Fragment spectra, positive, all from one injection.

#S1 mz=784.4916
{"moz": [89.060, 133.086, 87.044, 177.112, 131.071], "h": [100.0, 52.4, 21.2, 10.7, 4.4], "annotation": ["C4H9O2+ (piece *CCOCCO)", "C6H13O3+ (piece *CCOCCOCCO)", "C4H7O2+", "C8H17O4+ (piece *CCOCCOCCOCCO)", "C6H11O3+"]}
What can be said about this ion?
[M+NH4]+ of C34H70O18, probably HO-PEG17-OH, OCCOCCOCCOCCOCCOCCOCCOCCOCCOCCOCCOCCOCCOCCOCCOCCOCCO. Class: Organooxygen compounds. Retention time: 5.8 min.
Ranked candidates for C34H70O18 [M+NH4]+: HO-PEG17-OH, OCCOCCOCCOCCOCCOCCOCCOCCOCCOCCOCCOCCOCCOCCOCCOCCOCCO, p=87%; something else, p=13%

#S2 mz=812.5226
{"moz": [89.060, 133.086, 87.044, 177.113, 131.070], "h": [100.0, 58.9, 19.8, 10.6, 4.1], "annotation": ["C4H9O2+", "C6H13O3+", "C4H7O2+", "C8H17O4+", "C6H11O3+"]}
What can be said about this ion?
Ion C36H78NO18+, likely [M+NH4]+ of C36H74O18; structure open. Class: Organooxygen compounds. Retention time: 5.8 min.
Ranked candidates for C36H74O18 [M+NH4]+: CCC(COCCOCCOCCOCCOCCO)(COCCOCCOCCOCCOCCO)COCCOCCOCCOCCOCCO, p=30%; CCC(COCCOCCOCCOCCO)(COCCOCCOCCOCCO)COCCOCCOCCOCCOCCOCCOCCO (in silico), p=5%; CCC(CO)(COCCOCCOCCOCCOCCOCCOCCO)COCCOCCOCCOCCOCCOCCOCCOCCO (in silico), p=4%; something else, p=61%

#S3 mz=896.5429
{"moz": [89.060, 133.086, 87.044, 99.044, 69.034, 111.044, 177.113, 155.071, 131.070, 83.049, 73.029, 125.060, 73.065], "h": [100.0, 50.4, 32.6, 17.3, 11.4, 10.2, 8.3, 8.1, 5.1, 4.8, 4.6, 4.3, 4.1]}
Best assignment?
Fragments with one fitting formula: 155.071 C8H11O3+, 133.086 C6H13O3+, 131.070 C6H11O3+, 111.044 C6H7O2+, 99.044 C5H7O2+, 89.060 C4H9O2+, 87.044 C4H7O2+, 69.034 C4H5O+. Commonly read as 133.086 (polyethylene glycol unit), 89.060 (polyethylene glycol unit), though other structures fit. Formula: undetermined. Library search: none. Retention time: 5.9 min.

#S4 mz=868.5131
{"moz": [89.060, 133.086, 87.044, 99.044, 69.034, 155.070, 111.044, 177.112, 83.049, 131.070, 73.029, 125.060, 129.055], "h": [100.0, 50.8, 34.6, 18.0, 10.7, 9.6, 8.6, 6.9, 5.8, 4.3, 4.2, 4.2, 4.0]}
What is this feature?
Fragments with one fitting formula: 155.070 C8H11O3+, 133.086 C6H13O3+, 111.044 C6H7O2+, 99.044 C5H7O2+, 89.060 C4H9O2+, 87.044 C4H7O2+, 83.049 C5H7O+, 69.034 C4H5O+. Commonly read as 133.086 (polyethylene glycol unit), 89.060 (polyethylene glycol unit), though other structures fit. Formula: undetermined. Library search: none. Retention time: 5.9 min.

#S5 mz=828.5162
{"moz": [89.060, 133.086, 87.044, 177.112, 131.071], "h": [100.0, 51.3, 23.6, 10.7, 4.6], "annotation": ["C4H9O2+ (piece *CCOCCO)", "C6H13O3+ (piece *CCOCCOCCO)", "C4H7O2+", "C8H17O4+ (piece *CCOCCOCCOCCO)", "C6H11O3+"]}
Which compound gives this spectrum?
[M+NH4]+ of C36H74O19, probably OCCOCCOCCOCCOCCOCCOCCOCCOCCOCCOCCOCCOCCOCCOCCOCCOCCOCCO. Class: Organooxygen compounds. Retention time: 5.9 min.
Ranked candidates for C36H74O19 [M+NH4]+: OCCOCCOCCOCCOCCOCCOCCOCCOCCOCCOCCOCCOCCOCCOCCOCCOCCOCCO, p=70%; something else, p=30%

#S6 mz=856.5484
{"moz": [89.060, 133.086, 87.044, 177.112, 131.071], "h": [100.0, 54.0, 23.4, 11.6, 4.7], "annotation": ["C4H9O2+", "C6H13O3+", "C4H7O2+", "C8H17O4+", "C6H11O3+"]}
Which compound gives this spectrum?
Tentative composition C38H82NO19+. Class: Organooxygen compounds. Retention time: 6.0 min.
Ranked candidates for C38H78O19 [M+NH4]+: CCC(CO)(COCCOCCOCCOCCOCCOCCOCCOCCO)COCCOCCOCCOCCOCCOCCOCCOCCO (in silico), p=8%; OCCOCCOCCOCCOCCOCCOCCOCCOCCCCOCCOCCOCCOCCOCCOCCOCCOCCOCCO, p=4%; something else, p=88%

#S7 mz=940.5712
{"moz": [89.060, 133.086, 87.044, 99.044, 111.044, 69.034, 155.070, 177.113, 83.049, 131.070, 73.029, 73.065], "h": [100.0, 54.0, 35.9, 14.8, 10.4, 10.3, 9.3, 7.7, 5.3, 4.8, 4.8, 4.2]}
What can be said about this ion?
Fragments with one fitting formula: 155.070 C8H11O3+, 133.086 C6H13O3+, 111.044 C6H7O2+, 99.044 C5H7O2+, 89.060 C4H9O2+, 87.044 C4H7O2+, 83.049 C5H7O+, 69.034 C4H5O+. Commonly read as 133.086 (polyethylene glycol unit), 89.060 (polyethylene glycol unit), though other structures fit. Formula: undetermined. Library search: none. Retention time: 6.1 min.

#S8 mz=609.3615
{"moz": [70.066, 351.203, 183.149, 266.114, 379.198, 72.081, 450.272, 183.077, 231.171, 478.264, 238.119], "h": [100.0, 66.3, 41.0, 34.0, 31.1, 21.3, 6.2, 5.0, 4.7, 4.3, 4.2], "annotation": ["C4H8N+", "", "C10H19N2O+", "C12H16N3O4+", "C18H27N4O5+", "C4H10N+", "C22H36N5O5+", "C8H11N2O3+", "C11H23N2O3+", "", "C11H16N3O3+"]}
Which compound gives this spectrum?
Ion C29H49N6O8+, likely [M+H]+ of C29H48N6O8; structure open. Retention time: 6.5 min.

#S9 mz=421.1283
{"moz": [293.081, 137.024, 309.076, 155.034, 111.044, 283.097, 403.120, 249.055, 251.071, 277.050, 294.052, 267.102, 223.076, 70.066, 68.998, 265.087, 116.071, 279.064, 278.059, 250.064, 385.107, 233.060, 174.069], "h": [100.0, 84.4, 69.0, 43.2, 37.4, 21.2, 17.8, 13.5, 10.5, 9.9, 9.4, 9.3, 8.6, 7.6, 7.2, 6.4, 6.3, 5.8, 5.5, 5.4, 5.4, 4.5, 4.3], "annotation": ["C18H13O4+", "C7H5O3+", "C18H13O5+", "C7H7O4+", "C6H7O2+", "C17H15O4+", "C24H19O6+ loss of H2O", "C16H9O3+", "C16H11O3+", "C17H9O4+", "", "C17H15O3+", "C15H11O2+", "", "C3HO2+", "", "", "", "", "", "C24H17O5+ loss of 2 H2O", "C16H9O2+", ""]}
Annotation?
Ion C24H21O7+, likely [M+H]+ of C24H20O7; structure open. Retention time: 7.4 min.

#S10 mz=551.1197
{"moz": [193.050, 149.024, 385.092], "h": [100.0, 64.1, 16.2], "annotation": ["C10H9O4+ (piece *CCOC(=O)c1ccc(C(=O)O)cc1)", "C8H5O3+ (piece *C(=O)c1ccc(C(=O)O)cc1)", "C20H17O8+ (piece *CCOC(=O)c1ccc(C(=O)OCCOC(=O)c2ccc(C(=O)O)cc2)cc1)"]}
Which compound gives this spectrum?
[M+H]+ of C28H22O12, probably O=C(O)c1ccc(C(=O)OCCOC(=O)c2ccc(C(=O)OCCOC(=O)c3ccc(C(=O)O)cc3)cc2)cc1. Class: Carboxylic acids and derivatives. Retention time: 10.4 min.
Ranked candidates for C28H22O12 [M+H]+: O=C(O)c1ccc(C(=O)OCCOC(=O)c2ccc(C(=O)OCCOC(=O)c3ccc(C(=O)O)cc3)cc2)cc1, p=74%; something else, p=26%

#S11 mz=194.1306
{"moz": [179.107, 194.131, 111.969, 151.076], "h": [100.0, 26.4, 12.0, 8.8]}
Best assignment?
Ranked ion formulas (unconfirmed): C8H21NO2P+ 0.34. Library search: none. Retention time: 11.2 min.

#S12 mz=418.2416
{"moz": [373.184, 195.084, 139.021, 153.037, 179.107, 177.091, 209.064], "h": [100.0, 42.0, 13.7, 7.3, 6.1, 4.6, 4.5], "annotation": ["C22H29O3S+ loss of C2H7N", "C11H15OS+", "C7H7OS+", "C8H9OS+", "C11H15O2+", "C11H13O2+", "C11H13O2S+"]}
What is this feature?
Tentative composition C24H36NO3S+. Retention time: 11.6 min.

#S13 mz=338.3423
{"moz": [338.342, 97.101, 321.316, 83.086, 95.086, 69.070, 303.306, 81.070, 57.070, 71.086, 109.101, 121.102, 111.117, 149.133, 85.101, 114.091, 111.080, 297.240, 100.076, 93.070, 123.117, 67.055, 142.124, 135.117, 128.107, 107.086, 55.055, 161.797, 137.132], "h": [100.0, 35.7, 34.7, 32.4, 27.1, 27.0, 22.9, 21.1, 19.8, 17.1, 16.3, 15.9, 14.4, 14.4, 14.0, 12.5, 12.5, 11.9, 11.8, 11.8, 10.8, 10.5, 9.9, 9.7, 9.3, 8.7, 8.4, 7.7, 6.7], "annotation": ["C22H44NO+ (precursor)", "C7H13+", "C22H41O+ loss of NH3", "C6H11+", "C7H11+", "C5H9+", "C22H39+ loss of H2O + NH3", "C6H9+", "C4H9+", "C5H11+", "C8H13+", "C9H13+", "C8H15+", "C11H17+", "C6H13+", "C6H12NO+", "C7H11O+", "", "C5H10NO+", "C7H9+", "C9H15+", "C5H7+", "C8H16NO+", "C10H15+", "C7H14NO+", "C8H11+", "C4H7+", "", "C10H17+"]}
What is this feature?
Ion C22H44NO+, likely [M+H]+ of C22H43NO; structure open. Class: Fatty Acyls. Retention time: 12.2 min.

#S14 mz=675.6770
{"moz": [338.342, 321.315, 97.101, 69.070, 83.086, 303.305, 95.085, 135.117, 81.070, 57.071, 71.086, 121.101, 149.133, 109.101, 111.117, 114.092, 111.081, 67.055, 123.117, 85.101, 97.065, 100.076, 55.055, 93.070, 128.107, 107.086, 125.133, 137.132, 139.112, 125.096], "h": [100.0, 31.9, 21.7, 20.6, 20.4, 15.6, 15.0, 14.5, 14.5, 13.7, 10.9, 10.7, 9.0, 8.9, 8.8, 7.3, 7.2, 6.8, 6.7, 6.3, 6.1, 5.6, 5.5, 5.4, 5.4, 5.1, 5.0, 4.5, 4.3, 4.3], "annotation": ["C22H44NO+", "C22H41O+", "C7H13+", "C5H9+", "C6H11+", "C22H39+", "C7H11+", "C10H15+", "C6H9+", "C4H9+", "C5H11+", "C9H13+", "C11H17+", "C8H13+", "C8H15+", "C6H12NO+", "C7H11O+", "C5H7+", "C9H15+", "C6H13+", "C6H9O+", "C5H10NO+", "C4H7+", "C7H9+", "C7H14NO+", "C8H11+", "C9H17+", "C10H17+", "C9H15O+", "C8H13O+"]}
Annotation?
Tentative composition C44H87N2O2+. Retention time: 12.8 min.

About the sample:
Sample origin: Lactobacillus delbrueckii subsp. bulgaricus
Acquired on: Q Exactive
Preparation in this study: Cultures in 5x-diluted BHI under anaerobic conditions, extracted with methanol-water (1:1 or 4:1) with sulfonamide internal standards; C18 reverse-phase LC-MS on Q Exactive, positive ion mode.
Run details: extract: methanol-water (1:1); method: C18 reverse phase, positive mode, Q Exactive; time: 120 h; medium: diluted BHI (5x) with added chemical compounds; setting: anaerobic culture
Title: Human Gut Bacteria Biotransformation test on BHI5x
